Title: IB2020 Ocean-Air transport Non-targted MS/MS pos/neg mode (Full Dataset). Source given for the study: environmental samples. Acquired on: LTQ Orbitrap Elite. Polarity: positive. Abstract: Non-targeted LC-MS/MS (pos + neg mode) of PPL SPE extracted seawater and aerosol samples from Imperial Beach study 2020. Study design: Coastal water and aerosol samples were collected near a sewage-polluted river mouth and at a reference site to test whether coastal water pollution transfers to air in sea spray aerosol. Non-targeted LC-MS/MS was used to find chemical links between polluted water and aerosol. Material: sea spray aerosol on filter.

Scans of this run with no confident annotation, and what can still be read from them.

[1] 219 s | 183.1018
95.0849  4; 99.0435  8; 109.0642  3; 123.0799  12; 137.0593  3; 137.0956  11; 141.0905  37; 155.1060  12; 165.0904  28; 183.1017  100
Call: Mass differences fit H2O to 165.0904, CO to 155.1060, C2H2O to 141.0905, C2H4O2 to 123.0799. Small ions: 165.0904 C10H13O2+, 155.1060 C9H15O2+, 141.0905 C8H13O2+, 137.0956 C9H13O+, 137.0593 C8H9O2+, 123.0799 C8H11O+, 109.0642 C7H9O+, 99.0435 C5H7O2+, 95.0849 C7H11+. No confident formula. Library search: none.

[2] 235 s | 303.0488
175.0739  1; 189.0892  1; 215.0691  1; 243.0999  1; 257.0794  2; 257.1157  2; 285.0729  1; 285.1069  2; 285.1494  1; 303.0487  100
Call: Ion formula probably C15H11O7+.

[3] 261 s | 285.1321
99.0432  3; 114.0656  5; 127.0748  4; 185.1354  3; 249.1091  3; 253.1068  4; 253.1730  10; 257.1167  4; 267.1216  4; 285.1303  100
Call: Mass differences fit H2O to 267.1216, CH4O to 253.1068. Small ions: 127.0748 C7H11O2+, 114.0656 C4H8N3O+, 99.0432 C5H7O2+. No confident formula. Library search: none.

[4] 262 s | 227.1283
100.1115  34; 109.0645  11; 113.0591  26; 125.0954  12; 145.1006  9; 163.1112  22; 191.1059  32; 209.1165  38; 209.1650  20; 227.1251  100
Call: Mass differences fit CH2O2 + H2O to 163.1112. Small ions: 163.1112 C11H15O+, 125.0954 C8H13O+, 113.0591 C6H9O2+, 109.0645 C7H9O+. No confident formula. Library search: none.

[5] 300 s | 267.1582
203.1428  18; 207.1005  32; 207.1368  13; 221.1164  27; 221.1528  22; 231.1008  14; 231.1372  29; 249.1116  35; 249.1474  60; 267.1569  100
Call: Likely formula C15H22O4 ([M+H]+, ion C15H23O4+). Estimated probability 0.79.
Fragment ions: 203.1428: C14H19O+; 207.1005: C12H15O3+; 207.1368: C13H19O2+; 221.1164: C13H17O3+; 221.1528: C14H21O2+; 231.1372: C15H19O2+; 249.1474: C15H21O3+; 267.1569: precursor
Possible structures for C15H22O4 [M+H]+ (probability): CC1=COC2OC3(C)CCC4C(C)CCC1C24OO3 0.21; Deoxyartemisinin, CC1CCC2C(C)C(=O)OC3OC4(C)CCC1C32O4 0.03; other 0.76

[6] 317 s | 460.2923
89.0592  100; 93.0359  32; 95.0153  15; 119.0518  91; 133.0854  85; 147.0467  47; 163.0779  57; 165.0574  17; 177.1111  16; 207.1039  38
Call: Small ions: 133.0854 C6H13O3+, 89.0592 C4H9O2+. No confident formula. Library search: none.

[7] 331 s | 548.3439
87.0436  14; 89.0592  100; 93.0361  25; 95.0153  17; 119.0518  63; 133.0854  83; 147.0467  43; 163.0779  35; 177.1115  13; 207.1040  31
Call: Small ions: 133.0854 C6H13O3+, 89.0592 C4H9O2+, 87.0436 C4H7O2+. No confident formula. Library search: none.

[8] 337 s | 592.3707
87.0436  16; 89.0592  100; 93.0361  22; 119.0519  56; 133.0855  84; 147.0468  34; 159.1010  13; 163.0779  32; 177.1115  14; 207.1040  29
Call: Small ions: 159.1010 C8H15O3+, 133.0855 C6H13O3+, 89.0592 C4H9O2+, 87.0436 C4H7O2+. No confident formula. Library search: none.

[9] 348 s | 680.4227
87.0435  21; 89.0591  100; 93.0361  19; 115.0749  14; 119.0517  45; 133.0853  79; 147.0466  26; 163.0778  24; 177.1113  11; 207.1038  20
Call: Small ions: 133.0853 C6H13O3+, 115.0749 C6H11O2+, 89.0591 C4H9O2+, 87.0435 C4H7O2+. No confident formula. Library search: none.

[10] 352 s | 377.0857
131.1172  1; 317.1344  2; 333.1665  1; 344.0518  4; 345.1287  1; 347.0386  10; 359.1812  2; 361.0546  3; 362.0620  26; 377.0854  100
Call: Likely formula C18H16O9 ([M+H]+, ion C18H17O9+). Estimated probability 0.76.
Fragment ions: 344.0518: C17H12O8+•; 347.0386: C16H11O9+; 361.0546: C17H13O9+; 362.0620: C17H14O9+•; 377.0854: precursor
Possible structures for C18H16O9 [M+H]+ (probability): 5,7,3',4'-Tetrahydroxy-6,8,5'-trimethoxyflavone, COc1cc(-c2cc(=O)c3c(O)c(OC)c(O)c(OC)c3o2)cc(O)c1O 0.05; COc1c(O)c(OC)c2oc(-c3ccc(O)c(O)c3)c(OC)c(=O)c2c1O 0.04; 3,5,3',4'-Tetrahydroxy-6,7,8-trimethoxyflavone, COc1c(OC)c(O)c2c(=O)c(O)c(-c3ccc(O)c(O)c3)oc2c1OC 0.03; other 0.88

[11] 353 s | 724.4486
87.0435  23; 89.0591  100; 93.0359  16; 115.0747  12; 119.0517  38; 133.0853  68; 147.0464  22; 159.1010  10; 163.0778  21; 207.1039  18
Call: Small ions: 159.1010 C8H15O3+, 133.0853 C6H13O3+, 115.0747 C6H11O2+, 89.0591 C4H9O2+, 87.0435 C4H7O2+. No confident formula. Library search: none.

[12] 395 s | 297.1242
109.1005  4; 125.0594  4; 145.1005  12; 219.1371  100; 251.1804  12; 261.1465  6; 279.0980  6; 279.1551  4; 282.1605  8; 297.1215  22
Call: Small ions: 145.1005 C11H13+. Tentative formulas, best first: C15H22O4P+ (46% of fragment height). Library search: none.

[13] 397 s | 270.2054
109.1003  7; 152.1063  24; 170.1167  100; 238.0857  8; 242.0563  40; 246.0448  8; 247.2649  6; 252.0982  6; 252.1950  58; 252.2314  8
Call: Likely formula C15H27NO3 ([M+H]+, ion C15H28NO3+). A better scan would help confirm this. Estimated probability 0.91.
Fragment ions: 109.1003: C8H13+; 152.1063: C9H14NO+; 170.1167: C9H16NO2+; 252.1950: C15H26NO2+

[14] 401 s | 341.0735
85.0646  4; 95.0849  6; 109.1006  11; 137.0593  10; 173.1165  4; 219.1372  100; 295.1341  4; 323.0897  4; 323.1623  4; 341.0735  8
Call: Small ions: 137.0593 C8H9O2+, 109.1006 C8H13+, 95.0849 C7H11+. Tentative formulas, best first: C16H22BrO3+ (77% of fragment height). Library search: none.

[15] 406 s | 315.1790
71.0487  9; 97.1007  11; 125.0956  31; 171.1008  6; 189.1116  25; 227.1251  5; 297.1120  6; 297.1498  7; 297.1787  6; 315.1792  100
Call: Ion formula probably C16H27O6+. This ion alone may not settle the call. Estimated probability 0.64.
Fragment ions: 71.0487: C4H7O+; 97.1007: C7H13+; 125.0956: C8H13O+; 171.1008: C9H15O3+; 189.1116: C9H17O4+; 315.1792: precursor

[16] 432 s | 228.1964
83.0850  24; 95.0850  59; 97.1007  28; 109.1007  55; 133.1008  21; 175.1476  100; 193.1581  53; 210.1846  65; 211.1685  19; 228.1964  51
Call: Small ions: 109.1007 C8H13+, 97.1007 C7H13+, 95.0850 C7H11+, 83.0850 C6H11+. No confident formula. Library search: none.

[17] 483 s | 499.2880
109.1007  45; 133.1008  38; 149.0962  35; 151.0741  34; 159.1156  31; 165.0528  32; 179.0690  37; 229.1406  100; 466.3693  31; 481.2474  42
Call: Ion formula probably C26H43O9+.

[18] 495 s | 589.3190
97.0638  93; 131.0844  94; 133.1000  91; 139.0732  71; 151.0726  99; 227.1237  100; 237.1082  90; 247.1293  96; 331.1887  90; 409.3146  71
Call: Ion formula probably C29H49O12+. A better scan would help confirm this.

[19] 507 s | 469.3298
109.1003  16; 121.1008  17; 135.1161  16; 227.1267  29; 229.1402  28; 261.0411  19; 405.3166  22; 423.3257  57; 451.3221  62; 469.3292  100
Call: The ion is C30H45O4+. Estimated probability 0.95.
Fragment ions: 109.1003: C8H13+; 121.1008: C9H13+; 135.1161: C10H15+; 227.1267: C12H19O4+; 469.3292: precursor

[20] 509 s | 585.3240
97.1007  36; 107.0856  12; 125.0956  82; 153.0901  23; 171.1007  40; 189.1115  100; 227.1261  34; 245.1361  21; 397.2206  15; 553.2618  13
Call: Ion formula probably C30H49O11+.
Fragment ions: 97.1007: C7H13+; 107.0856: C8H11+; 125.0956: C8H13O+; 153.0901: C9H13O2+; 171.1007: C9H15O3+; 189.1115: C9H17O4+; 227.1261: C12H19O4+; 397.2206: C21H33O7+

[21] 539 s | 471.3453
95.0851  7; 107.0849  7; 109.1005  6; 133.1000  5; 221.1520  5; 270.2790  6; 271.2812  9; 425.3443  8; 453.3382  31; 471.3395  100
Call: Small ions: 109.1005 C8H13+, 107.0849 C8H11+, 95.0851 C7H11+. No confident formula. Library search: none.

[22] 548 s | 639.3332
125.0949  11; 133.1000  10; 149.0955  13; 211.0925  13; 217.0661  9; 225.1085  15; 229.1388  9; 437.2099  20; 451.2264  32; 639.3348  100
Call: The ion is C31H52NaO12+. A better scan would help confirm this.

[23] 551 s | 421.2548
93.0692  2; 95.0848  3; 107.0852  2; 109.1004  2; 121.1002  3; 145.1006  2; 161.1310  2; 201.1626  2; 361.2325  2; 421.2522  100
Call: Ion formula probably C22H38NaO6+. A better scan would help confirm this. Estimated probability 0.77.
Fragment ions: 93.0692: C7H9+; 95.0848: C7H11+; 107.0852: C8H11+; 109.1004: C8H13+; 121.1002: C9H13+; 145.1006: C11H13+; 161.1310: C12H17+; 201.1626: C15H21+; 361.2325: C20H34NaO4+; 421.2522: precursor

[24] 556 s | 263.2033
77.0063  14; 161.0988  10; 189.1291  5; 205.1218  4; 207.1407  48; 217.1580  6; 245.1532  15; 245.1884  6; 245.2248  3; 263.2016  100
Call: Mass differences fit C4H8 to 207.1407. No confident formula. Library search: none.

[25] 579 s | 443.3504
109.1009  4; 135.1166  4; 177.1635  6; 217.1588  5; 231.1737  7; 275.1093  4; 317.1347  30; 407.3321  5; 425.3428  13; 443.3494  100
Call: Likely formula C29H46O3 ([M+H]+, ion C29H47O3+).

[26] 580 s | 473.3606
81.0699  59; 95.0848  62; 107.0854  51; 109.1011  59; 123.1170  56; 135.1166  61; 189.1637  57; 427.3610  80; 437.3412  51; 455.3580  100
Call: Likely formula C30H48O4 ([M+H]+, ion C30H49O4+). Estimated probability 0.86.
Fragment ions: 81.0699: C6H9+; 95.0848: C7H11+; 107.0854: C8H11+; 109.1011: C8H13+; 123.1170: C9H15+; 135.1166: C10H15+; 189.1637: C14H21+
Possible structures for C30H48O4 [M+H]+ (probability): Hederagenin, CC1(C)CCC2(C(=O)O)CCC3(C)C(=CCC4C5(C)CCC(O)C(C)(CO)C5CCC43C)C2C1 0.48; Salaspermic acid, CC1C2(O)CCC3C4(C)CCC5(C)C6CC(C)(C(=O)O)CCC6(C)CCC5(C)C4CCC13CO2 0.14; Maslinic acid, CC1(C)CCC2(C(=O)O)CCC3(C)C(=CCC4C5(C)CC(O)C(O)C(C)(C)C5CCC43C)C2C1 0.11; Triptotriterpenic acid A, CC1(C(=O)O)CC(O)C2(C)CCC3(C)C(=CCC4C5(C)CCC(O)C(C)(C)C5CCC43C)C2C1 0.07; Corosolic acid, CC1CCC2(C(=O)O)CCC3(C)C(=CCC4C5(C)CC(O)C(O)C(C)(C)C5CCC43C)C2C1C 0.05; other 0.15

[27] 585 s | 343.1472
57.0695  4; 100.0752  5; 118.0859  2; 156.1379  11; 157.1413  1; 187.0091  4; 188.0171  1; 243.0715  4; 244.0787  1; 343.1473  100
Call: Small ions: 156.1379 C9H18NO+, 118.0859 C5H12NO2+, 100.0752 C5H10NO+, 57.0695 C4H9+. No confident formula. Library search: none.

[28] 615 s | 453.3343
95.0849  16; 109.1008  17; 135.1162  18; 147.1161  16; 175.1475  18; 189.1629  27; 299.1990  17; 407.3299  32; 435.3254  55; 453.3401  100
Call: Mass differences fit CH2O2 to 407.3299. Small ions: 147.1161 C11H15+, 135.1162 C10H15+, 109.1008 C8H13+, 95.0849 C7H11+. No confident formula. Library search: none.

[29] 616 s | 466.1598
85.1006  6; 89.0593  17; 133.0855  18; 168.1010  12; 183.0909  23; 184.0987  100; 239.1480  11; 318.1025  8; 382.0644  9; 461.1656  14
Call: Small ions: 133.0855 C6H13O3+, 89.0593 C4H9O2+, 85.1006 C6H13+. No confident formula. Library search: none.

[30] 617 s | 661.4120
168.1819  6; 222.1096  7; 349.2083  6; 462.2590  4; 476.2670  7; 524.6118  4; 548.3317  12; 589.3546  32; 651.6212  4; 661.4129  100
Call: Likely formula C33H58N4O8 ([M+Na]+, ion C33H58N4NaO8+). A better scan would help confirm this. Estimated probability 0.87.
Fragment ions: 222.1096: C10H17NNaO3+; 349.2083: C17H30N2NaO4+; 462.2590: C24H36N3O6+; 589.3546: C29H50N4NaO7+; 661.4129: precursor
Possible structures for C33H58N4O8 [M+Na]+ (probability): CC(C)CC1NC(=O)C(C(C)C)NC(=O)CC(C)COC(=O)C(CC(C)C)N(C)C(=O)C(C(C)C)NC(=O)C(C(C)C)OC1=O 0.12; Sporidesmolide-I, CC(C)CC1N=C(O)C(C(C)C)N=C(O)C(C(C)C)OC(=O)C(CC(C)C)N(C)C(=O)C(C(C)C)N=C(O)C(C(C)C)OC1=O 0.04; other 0.84

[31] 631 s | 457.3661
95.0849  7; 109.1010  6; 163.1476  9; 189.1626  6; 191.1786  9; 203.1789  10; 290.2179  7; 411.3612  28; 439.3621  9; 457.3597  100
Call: Mass differences fit CH2O2 to 411.3612. Small ions: 163.1476 C12H19+, 109.1010 C8H13+, 95.0849 C7H11+. No confident formula. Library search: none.

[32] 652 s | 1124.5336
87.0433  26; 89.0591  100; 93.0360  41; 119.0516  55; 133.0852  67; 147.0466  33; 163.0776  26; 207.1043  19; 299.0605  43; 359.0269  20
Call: Small ions: 133.0852 C6H13O3+, 89.0591 C4H9O2+, 87.0433 C4H7O2+. No confident formula. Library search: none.

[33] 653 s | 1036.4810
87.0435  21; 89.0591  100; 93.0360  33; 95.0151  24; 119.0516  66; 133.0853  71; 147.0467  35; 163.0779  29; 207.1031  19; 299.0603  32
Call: Small ions: 133.0853 C6H13O3+, 89.0591 C4H9O2+, 87.0435 C4H7O2+. No confident formula. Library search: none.

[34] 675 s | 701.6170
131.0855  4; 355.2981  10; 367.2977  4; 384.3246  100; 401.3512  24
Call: Tentatively CCCCCCC(O)CCCCCCCCCCC(=O)NCc1cccc(CNC(=O)CCCCCCCCCCC(O)CCCCCC)c1 or a related isomer (C44H80N2O4, [M+H]+). Estimated probability 0.53.
Fragment ions: 355.2981: C25H39O+; 384.3246: C26H42NO+; 401.3512: C26H45N2O+
Possible structures for C44H80N2O4 [M+H]+ (probability): CCCCCCC(O)CCCCCCCCCCC(=O)NCc1cccc(CNC(=O)CCCCCCCCCCC(O)CCCCCC)c1 0.53; other 0.47
